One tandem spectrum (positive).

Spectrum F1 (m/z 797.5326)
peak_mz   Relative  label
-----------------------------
72.0804   32
195.0029  143       C3H9NaO6P+
226.9532  36
693.9841  38
797.5328  999       precursor
-> Ion C42H79NaO10P+, likely [M+Na]+ of C42H79O10P; structure open. Class: Glycerophospholipids. (p = 0.74). Retention time: 21.9 min.

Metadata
Listed for the study as a whole: Alphaproteobacteria, Gammaproteobacteria, Epsilonproteobacteria, Rubrobacteridae
Acquired on: maXis
Sample: extract: acetone extract of biomass; method: C18 reversed phase, positive ESI, maXis QToF; material: bacterial cells
Project: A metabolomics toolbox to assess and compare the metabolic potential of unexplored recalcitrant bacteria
Tags: recalcitrant bacteria, marine bacteria, soil bacteria, novel bacteria species
